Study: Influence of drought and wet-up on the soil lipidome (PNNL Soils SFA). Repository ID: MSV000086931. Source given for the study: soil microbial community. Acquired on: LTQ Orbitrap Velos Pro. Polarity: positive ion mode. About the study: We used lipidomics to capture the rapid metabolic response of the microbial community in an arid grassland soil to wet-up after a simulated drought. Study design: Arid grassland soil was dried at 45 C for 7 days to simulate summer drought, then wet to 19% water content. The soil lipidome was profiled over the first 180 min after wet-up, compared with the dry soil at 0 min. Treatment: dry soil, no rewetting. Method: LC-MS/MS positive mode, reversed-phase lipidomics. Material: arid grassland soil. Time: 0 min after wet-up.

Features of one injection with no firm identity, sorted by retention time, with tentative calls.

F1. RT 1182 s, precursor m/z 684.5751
[236.1464,23]; [428.4258,40]; [442.4434,345]; [446.4442,125]; [456.4853,47]; [460.4478,1000] = C31H58NO+; [461.4139,43]; [474.4484,137] = C28H60NO4+; [612.6632,29]; [630.6662,40]; [648.7040,47]; [665.6784,60]; [666.6997,267]
Annotation: C40H78NO7+; most likely C40H77NO7 as [M+H]+. No structure assigned. This scan alone may not settle the call.

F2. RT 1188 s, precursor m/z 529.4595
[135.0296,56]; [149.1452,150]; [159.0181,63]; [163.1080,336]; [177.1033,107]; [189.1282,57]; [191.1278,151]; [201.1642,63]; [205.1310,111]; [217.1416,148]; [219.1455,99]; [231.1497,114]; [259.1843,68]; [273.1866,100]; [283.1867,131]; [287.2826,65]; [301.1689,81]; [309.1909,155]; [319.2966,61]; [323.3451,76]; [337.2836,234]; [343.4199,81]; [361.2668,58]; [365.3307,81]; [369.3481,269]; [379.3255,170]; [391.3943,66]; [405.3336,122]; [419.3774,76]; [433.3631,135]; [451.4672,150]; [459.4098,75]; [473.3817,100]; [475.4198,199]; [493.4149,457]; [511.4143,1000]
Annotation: The ion is C35H61O3+. This scan alone may not settle the call. Much of the strong signal is not assigned to this ion.

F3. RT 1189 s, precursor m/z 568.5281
[95.0849,32]; [109.1007,23]; [226.2161,20]; [244.2263,172] = C14H30NO2+; [294.3145,28]; [296.3304,27]; [306.3144,332] = C21H40N+; [312.3249,23]; [324.3252,429] = C21H42NO+; [342.3360,22]; [532.5073,128] = C35H66NO2+ (loss of 2 H2O); [550.5178,1000] = C35H68NO3+ (loss of H2O)
Annotation: A weak lead: Cer 35:1;O3, C35H69NO4, [M+H]+.

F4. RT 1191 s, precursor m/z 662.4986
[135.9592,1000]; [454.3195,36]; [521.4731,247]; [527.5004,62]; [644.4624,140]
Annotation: Likely inorganic or metal-containing ion. This scan alone may not settle the call.

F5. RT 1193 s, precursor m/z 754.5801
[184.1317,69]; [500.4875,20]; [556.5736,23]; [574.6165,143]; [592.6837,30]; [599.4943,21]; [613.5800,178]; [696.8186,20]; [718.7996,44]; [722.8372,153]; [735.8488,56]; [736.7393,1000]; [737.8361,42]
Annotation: Tentative composition C43H80NO9+. This ion alone may not settle the call. Much of the strong signal is not assigned to this ion.

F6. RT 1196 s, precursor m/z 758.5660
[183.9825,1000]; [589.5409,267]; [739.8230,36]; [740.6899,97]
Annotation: Tentative composition C42H81NO8P+. This scan alone may not settle the call. Much of the strong signal is not assigned to this ion.

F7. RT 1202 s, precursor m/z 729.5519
[95.0851,27]; [96.0802,22]; [97.1005,33]; [105.0693,24]; [109.1006,28]; [111.1163,22]; [119.0848,25]; [133.1008,32]; [142.0260,33]; [184.0727,23]; [249.2207,28]; [266.2468,123] = C17H32NO+; [278.2468,25]; [287.2724,164] = C21H35+; [292.2625,155] = C19H34NO+; [304.2986,508] = C21H38N+; [308.2572,69] = C19H34NO2+; [344.2935,107] = C23H38NO+; [362.2439,27]; [362.3042,405] = C23H40NO2+; [372.3255,37]; [489.3596,27]; [490.3639,33]; [524.5167,76] = C37H66N+; [540.5131,34]; [542.5290,37]; [552.5120,499] = C38H66NO+ (loss of C2H12NO6P); [570.5226,891] = C38H68NO2+ (loss of C2H10NO5P); [588.5327,1000] = C38H70NO3+ (loss of C2H8NO4P); [650.4886,37]
Annotation: A weak lead: PE-Cer 38:3;O3, C40H77N2O7P, [M+H]+.

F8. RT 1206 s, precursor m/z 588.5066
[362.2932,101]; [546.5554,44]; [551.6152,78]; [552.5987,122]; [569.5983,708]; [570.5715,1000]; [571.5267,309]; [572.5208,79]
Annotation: Likely inorganic or metal-containing ion.

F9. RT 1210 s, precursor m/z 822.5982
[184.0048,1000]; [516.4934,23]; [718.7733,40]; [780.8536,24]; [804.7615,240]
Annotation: Tentative composition C47H85NO8P+. This scan alone may not settle the call. Much of the strong signal is not assigned to this ion.

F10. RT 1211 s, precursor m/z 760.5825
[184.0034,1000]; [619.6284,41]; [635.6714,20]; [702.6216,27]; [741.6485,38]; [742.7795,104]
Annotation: Tentative composition C42H83NO8P+. This scan alone may not settle the call.

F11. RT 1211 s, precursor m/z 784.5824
[184.0227,1000] = C7H6NO5+; [748.7175,21]; [766.6797,128]
Annotation: Probably PC 36:3, C44H82NO8P, as [M+H]+.

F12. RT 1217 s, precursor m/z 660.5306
[93.0694,22]; [95.0850,605] = C7H11+; [97.1006,1000] = C7H13+; [98.9837,119] = H4O4P+; [107.0852,28]; [109.1008,547] = C8H13+; [111.1164,630] = C8H15+; [121.1008,59] = C9H13+; [123.1165,327] = C9H15+; [124.0154,34]; [125.1321,205] = C9H17+; [135.1165,67] = C10H15+; [137.1322,189] = C10H17+; [139.1478,31]; [142.0261,76] = C2H9NO4P+; [149.1322,51] = C11H17+; [151.1476,107] = C11H19+; [155.0100,167] = C3H8O5P+; [163.1479,41] = C12H19+; [165.1633,61] = C12H21+; [173.0206,218] = C3H10O6P+; [177.1638,36]; [179.1789,44] = C13H23+; [180.0416,92] = C5H11NO4P+; [193.1949,20]; [221.2256,22]; [235.2412,29]; [261.2567,65] = C19H33+; [263.2727,36]; [279.2674,159] = C19H35O+; [297.2792,28]; [395.2547,39]
Annotation: Tentative composition C37H75NO6P+. Likely class: Glycerophospholipids.

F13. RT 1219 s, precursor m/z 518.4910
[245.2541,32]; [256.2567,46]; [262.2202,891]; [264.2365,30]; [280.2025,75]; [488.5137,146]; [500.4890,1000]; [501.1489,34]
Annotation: The ion is C34H64NO2+. This scan alone may not settle the call. Much of the strong signal is not assigned to this ion.

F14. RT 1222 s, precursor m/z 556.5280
[256.2624,21]; [266.2834,151] = C18H36N+; [272.2576,59] = C16H34NO2+; [282.2784,23]; [284.2940,196] = C18H38NO+; [300.2887,26]; [302.3047,22]; [311.2933,1000] = C20H39O2+; [520.5072,63] = C34H66NO2+ (loss of 2 H2O); [538.5176,409] = C34H68NO3+ (loss of H2O); [556.5291,90] = C34H70NO4+ precursor
Annotation: C34H70NO4+; most likely C34H69NO4 as [M+H]+. No structure assigned. Likely class: Sphingolipids.

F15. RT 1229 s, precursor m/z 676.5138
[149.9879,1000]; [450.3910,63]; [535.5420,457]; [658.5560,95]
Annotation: Likely inorganic or metal-containing ion. This scan alone may not settle the call.

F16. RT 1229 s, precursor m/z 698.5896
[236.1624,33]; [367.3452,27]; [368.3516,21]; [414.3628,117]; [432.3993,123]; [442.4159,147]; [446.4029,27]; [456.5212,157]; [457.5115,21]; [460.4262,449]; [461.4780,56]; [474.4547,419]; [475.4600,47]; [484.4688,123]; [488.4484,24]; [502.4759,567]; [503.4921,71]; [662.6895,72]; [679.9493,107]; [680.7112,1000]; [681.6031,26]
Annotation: The ion is C41H80NO7+. This scan alone may not settle the call.
